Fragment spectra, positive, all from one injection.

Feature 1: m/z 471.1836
127.037 25;
195.063 508 (C8H12NaO4+);
213.074 347 (C8H14NaO5+);
215.128 20;
216.132 22;
281.100 999 (C12H18NaO6+);
299.110 597 (C12H20NaO7+);
367.137 449 (C16H24NaO8+);
382.285 34;
385.147 405 (C16H26NaO9+ loss of C4H6O2);
471.184 631 (C20H32NaO11+ (precursor))
Annotation?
[M+Na]+ of C20H32O11, probably CC(O)CC(=O)OC(C)CC(=O)OC(C)CC(=O)OC(C)CC(=O)OC(C)CC(=O)O. Class: Carboxylic acids and derivatives. It comes off at 936 s.
Candidates for C20H32O11 [M+Na]+, with the chance of each: CC(O)CC(=O)OC(C)CC(=O)OC(C)CC(=O)OC(C)CC(=O)OC(C)CC(=O)O (0.78); not listed (0.22)

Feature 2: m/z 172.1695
55.054 35 (C4H7+);
56.050 14 (C3H6N+);
57.070 12;
60.045 18 (C2H6NO+);
67.054 61 (C5H7+);
69.070 52 (C5H9+);
70.065 7;
71.049 67 (C4H7O+);
72.045 17 (C3H6NO+);
73.048 8;
73.065 7;
81.070 185 (C6H9+ loss of C4H13NO);
83.086 33 (C6H11+ loss of C4H11NO);
85.065 10;
88.076 12;
89.071 19;
90.074 9;
95.086 196 (C7H11+ loss of C3H11NO);
97.101 35 (C7H13+ loss of C3H9NO);
102.092 9;
109.101 23 (C8H13+ loss of C2H9NO);
114.971 7;
115.970 15;
126.091 6;
129.986 34;
137.133 24 (C10H17+ loss of H2O + NH3);
142.159 7;
144.001 29;
144.089 21;
154.159 36 (C10H20N+ loss of H2O);
155.143 8;
156.002 23;
157.102 8;
158.017 310;
159.013 6;
172.170 999 (C10H22NO+ (precursor))
What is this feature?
Likely formula C10H21NO ([M+H]+, ion C10H22NO+). It comes off at 936 s.

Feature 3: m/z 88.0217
56.050 78 (C3H6N+ loss of S);
58.065 10;
60.081 32;
61.011 22 (C2H5S+ loss of HCN);
70.065 63;
71.990 13 (C2H2NS+ loss of CH4);
72.998 206;
88.022 999 (C3H6NS+ (precursor))
Best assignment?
Likely formula C3H5NS ([M+H]+, ion C3H6NS+). It comes off at 941 s.
Candidates for C3H5NS [M+H]+, with the chance of each: Ethyl isothiocyanate, CCN=C=S (0.18); not listed (0.82)

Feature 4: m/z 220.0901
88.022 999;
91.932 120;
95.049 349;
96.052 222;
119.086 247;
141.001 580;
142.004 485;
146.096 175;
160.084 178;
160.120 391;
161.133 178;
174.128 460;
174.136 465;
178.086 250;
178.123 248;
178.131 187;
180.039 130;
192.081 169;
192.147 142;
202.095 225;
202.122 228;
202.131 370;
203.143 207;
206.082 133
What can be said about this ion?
Fragments with one fitting formula: 146.096 C10H12N+, 119.086 C9H11+. Formula: undetermined. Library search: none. It comes off at 942 s.

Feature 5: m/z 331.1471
71.049 23;
79.054 57 (C6H7+);
81.070 74 (C6H9+);
85.065 36;
91.054 48 (C7H7+);
93.070 42 (C7H9+);
95.086 35;
97.065 43 (C6H9O+);
105.070 26;
107.086 375 (C8H11+);
109.065 287 (C7H9O+);
109.101 25;
121.101 105 (C9H13+);
123.080 22;
125.096 28;
131.086 166 (C10H11+);
134.071 78;
135.117 28;
149.096 158 (C10H13O+);
165.048 999 (C8H9N2S+);
167.107 46 (C10H15O2+);
285.185 24;
313.139 23;
313.179 28;
314.186 71;
331.148 828 (C18H23N2O2S+ (precursor))
Identity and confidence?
Tentative composition C18H23N2O2S+. It comes off at 945 s.

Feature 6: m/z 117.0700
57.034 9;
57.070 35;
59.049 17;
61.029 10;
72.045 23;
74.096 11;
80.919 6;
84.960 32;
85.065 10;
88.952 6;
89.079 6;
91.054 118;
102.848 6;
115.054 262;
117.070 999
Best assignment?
Composition C9H9+; not identified further. A better scan would help confirm this. It comes off at 946 s.

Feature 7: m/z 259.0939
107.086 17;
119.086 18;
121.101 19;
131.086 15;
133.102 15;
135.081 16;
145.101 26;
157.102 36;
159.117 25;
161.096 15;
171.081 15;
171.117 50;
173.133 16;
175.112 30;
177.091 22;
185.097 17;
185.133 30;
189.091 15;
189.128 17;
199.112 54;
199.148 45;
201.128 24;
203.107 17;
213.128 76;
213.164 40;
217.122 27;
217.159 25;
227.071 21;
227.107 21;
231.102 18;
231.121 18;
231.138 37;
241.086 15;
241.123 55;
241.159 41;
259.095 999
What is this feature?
Likely formula C13H16O4 ([M+Na]+, ion C13H16NaO4+). It comes off at 947 s.

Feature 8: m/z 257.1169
69.034 84 (C4H5O+);
85.065 81 (C5H9O+);
91.054 142 (C7H7+);
95.086 60 (C7H11+);
97.065 70 (C6H9O+);
105.034 229 (C7H5O+);
105.070 55 (C8H9+);
107.049 51 (C7H7O+);
111.081 61 (C7H11O+);
113.060 142 (C6H9O2+);
117.070 90 (C9H9+);
129.070 41 (C10H9+);
143.086 93 (C11H11+);
155.086 116 (C12H11+);
157.102 70 (C12H13+);
159.081 99 (C11H11O+ loss of C5H6O2);
169.101 62 (C13H13+ loss of C3H4O3);
171.081 112 (C12H11O+ loss of C4H6O2);
183.081 41 (C13H11O+ loss of C3H6O2);
183.117 335 (C14H15+ loss of C2H2O3);
184.112 48;
185.133 39;
193.102 68 (C15H13+ loss of CH2O2 + H2O);
201.128 234 (C14H17O+ loss of C2O2);
201.139 47;
211.112 311 (C15H15O+ loss of CH2O2);
211.148 59;
212.107 176;
214.123 56;
228.090 198;
229.098 374;
229.122 347 (C15H17O2+ loss of CO);
229.134 999;
239.107 78 (C16H15O2+ loss of H2O);
240.102 53;
242.105 163
Identity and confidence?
Composition C16H17O3+; not identified further. It comes off at 950 s.

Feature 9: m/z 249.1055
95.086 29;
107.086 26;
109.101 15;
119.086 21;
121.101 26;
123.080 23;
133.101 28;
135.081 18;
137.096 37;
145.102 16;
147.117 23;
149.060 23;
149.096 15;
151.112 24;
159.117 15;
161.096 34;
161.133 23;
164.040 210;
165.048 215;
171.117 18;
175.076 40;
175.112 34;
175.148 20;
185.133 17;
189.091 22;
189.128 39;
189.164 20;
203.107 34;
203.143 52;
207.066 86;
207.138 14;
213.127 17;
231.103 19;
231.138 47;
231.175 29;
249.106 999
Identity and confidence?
Fragments with one fitting formula: 171.117 C13H15+, 161.133 C12H17+, 159.117 C12H15+, 147.117 C11H15+, 145.102 C11H13+, 137.096 C9H13O+, 135.081 C9H11O+, 133.101 C10H13+, 121.101 C9H13+, 119.086 C9H11+, 109.101 C8H13+, 107.086 C8H11+, 95.086 C7H11+. Formula: undetermined. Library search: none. It comes off at 955 s.

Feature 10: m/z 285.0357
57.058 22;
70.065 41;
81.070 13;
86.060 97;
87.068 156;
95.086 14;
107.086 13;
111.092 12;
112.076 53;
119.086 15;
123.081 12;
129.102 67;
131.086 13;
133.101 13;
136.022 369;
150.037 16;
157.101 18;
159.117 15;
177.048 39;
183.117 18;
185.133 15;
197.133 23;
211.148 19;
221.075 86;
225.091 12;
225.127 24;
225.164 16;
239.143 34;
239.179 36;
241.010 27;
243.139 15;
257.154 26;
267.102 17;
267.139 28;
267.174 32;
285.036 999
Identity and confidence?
Candidate ion formulas, none certain: C8H11F2N2O5S+ (53% of fragment height); C11H13N2O3S2+ (64% of fragment height). If right, neutral C8H10F2N2O5S, [M+H]+. Assuming C8H11F2N2O5S+: main product ions: 241.010 C6H7F2N2O4S+, 221.075 C8H11F2N2O3+, 150.037 C8H8NS+, 136.022 C7H6NS+, 112.076 C6H10NO+, 86.060 C4H8NO+, 70.065 C4H8N+. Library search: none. It comes off at 957 s.

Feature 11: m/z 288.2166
58.065 223 (C3H8N+);
69.070 353 (C5H9+);
81.070 192 (C6H9+);
82.917 116;
83.086 258 (C6H11+);
86.096 146 (C5H12N+);
97.101 299 (C7H13+);
104.071 936 (C4H10NO2+);
105.070 125 (C8H9+);
109.102 166 (C8H13+);
119.086 159 (C9H11+);
143.070 155 (C7H11O3+);
145.101 207 (C11H13+);
149.133 144 (C11H17+);
159.117 190 (C12H15+);
159.905 149;
173.095 176;
187.112 134;
199.027 126;
214.096 140;
228.148 165;
242.162 257;
243.174 251;
260.175 165;
270.156 200;
270.243 999;
271.170 176
Best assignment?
Tentative composition C15H30NO4+. It comes off at 958 s.

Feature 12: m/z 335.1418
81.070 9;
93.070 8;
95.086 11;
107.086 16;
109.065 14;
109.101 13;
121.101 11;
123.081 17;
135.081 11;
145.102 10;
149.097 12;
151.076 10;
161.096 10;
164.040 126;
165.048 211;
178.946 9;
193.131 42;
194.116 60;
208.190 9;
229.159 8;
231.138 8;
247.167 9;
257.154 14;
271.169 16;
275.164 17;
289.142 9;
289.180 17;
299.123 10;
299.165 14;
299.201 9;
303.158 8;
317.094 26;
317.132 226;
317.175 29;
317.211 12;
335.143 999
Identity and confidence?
Precursor loses H2O to 317.132. Fragments with one fitting formula: 149.097 C10H13O+, 123.081 C8H11O+, 109.101 C8H13+, 109.065 C7H9O+, 107.086 C8H11+. Candidate ion formulas, none certain: C17H23N2O3S+ (65% of fragment height). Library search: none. It comes off at 962 s.

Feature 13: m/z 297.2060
81.070 314 (C6H9+);
83.086 270 (C6H11+);
93.070 266 (C7H9+);
95.086 999 (C7H11+);
107.086 284 (C8H11+);
109.102 510 (C8H13+);
119.086 381 (C9H11+);
121.101 420 (C9H13+);
123.081 317 (C8H11O+);
133.065 331 (C9H9O+);
135.081 270 (C9H11O+);
135.117 329 (C10H15+);
145.102 501 (C11H13+);
147.081 259 (C10H11O+);
151.112 242 (C10H15O+);
157.101 265 (C12H13+);
159.117 247 (C12H15+);
161.133 245 (C12H17+);
173.133 398;
175.148 642 (C13H19+);
195.118 328 (C15H15+);
209.133 325 (C16H17+ loss of CH12O4);
237.111 379;
237.128 349;
237.164 316;
251.107 247;
251.144 475;
251.180 439;
255.137 258;
269.154 244;
279.101 281;
279.140 422;
279.175 383;
283.031 314;
283.102 290;
285.046 261
What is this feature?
Tentative composition C17H29O4+. It comes off at 964 s.

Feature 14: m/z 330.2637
81.070 454 (C6H9+);
83.049 195 (C5H7O+);
93.070 245 (C7H9+);
95.086 862 (C7H11+);
105.070 177 (C8H9+);
106.087 174 (C4H12NO2+);
107.086 263 (C8H11+);
109.101 379 (C8H13+);
113.096 279 (C7H13O+);
119.086 262 (C9H11+);
121.101 269 (C9H13+);
125.096 312 (C8H13O+);
133.101 186 (C10H13+);
135.081 160 (C9H11O+);
135.117 404 (C10H15+);
136.120 158;
139.075 336 (C8H11O2+);
144.138 754 (C8H18NO+);
147.117 326 (C11H15+);
157.086 184 (C8H13O3+);
158.154 623 (C9H20NO+);
165.048 201;
165.128 240 (C11H17O+);
170.117 317 (C9H16NO2+);
171.121 247;
184.134 648 (C10H18NO2+);
193.096 312;
194.104 999;
202.144 209 (C10H20NO3+);
241.196 175 (C18H25+ loss of H11NO4);
259.206 493 (C18H27O+ loss of H9NO3);
277.217 852 (C18H29O2+ loss of 2 H2O + NH3);
278.220 254;
294.243 311 (C18H32NO2+ loss of 2 H2O);
298.046 247;
312.167 312
Best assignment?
Tentative composition C18H36NO4+. It comes off at 964 s.

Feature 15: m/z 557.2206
195.063 401 (C8H12NaO4+);
213.073 240 (C8H14NaO5+);
281.100 999 (C12H18NaO6+);
299.110 511 (C12H20NaO7+);
367.137 675 (C16H24NaO8+);
385.147 403 (C16H26NaO9+);
426.313 20;
453.174 300 (C20H30NaO10+);
471.185 233;
557.222 561 (C24H38NaO13+ (precursor))
What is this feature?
[M+Na]+ of C24H38O13, probably CC(O)CC(=O)OC(C)CC(=O)OC(C)CC(=O)OC(C)CC(=O)OC(C)CC(=O)OC(C)CC(=O)O. Class: Carboxylic acids and derivatives. It comes off at 974 s.
Candidates for C24H38O13 [M+Na]+, with the chance of each: CC(O)CC(=O)OC(C)CC(=O)OC(C)CC(=O)OC(C)CC(=O)OC(C)CC(=O)OC(C)CC(=O)O (0.79); not listed (0.21)

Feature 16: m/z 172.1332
57.070 164 (C4H9+);
67.054 235 (C5H7+);
71.049 30;
71.086 82 (C5H11+);
72.044 26;
81.070 30;
85.101 78 (C6H13+ loss of C3H5NO2);
88.076 69 (C4H10NO+ loss of C5H8O);
89.071 57;
90.074 64;
95.086 59 (C7H11+ loss of C2H7NO2);
102.091 76 (C5H12NO+ loss of C4H6O);
109.101 596 (C8H13+ loss of CH5NO2);
115.970 68;
119.086 56 (C9H11+ loss of 2 H2O + NH3);
129.986 86;
137.096 50 (C9H13O+ loss of H2O + NH3);
143.086 25;
144.001 78;
144.089 58;
154.123 28;
155.107 126 (C9H15O2+ loss of NH3);
156.002 52;
157.090 24;
158.017 999;
172.134 131 (C9H18NO2+ (precursor))
Which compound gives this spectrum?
Composition C9H18NO2+; not identified further. It comes off at 983 s.

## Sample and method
Instrument: Q Exactive HF
This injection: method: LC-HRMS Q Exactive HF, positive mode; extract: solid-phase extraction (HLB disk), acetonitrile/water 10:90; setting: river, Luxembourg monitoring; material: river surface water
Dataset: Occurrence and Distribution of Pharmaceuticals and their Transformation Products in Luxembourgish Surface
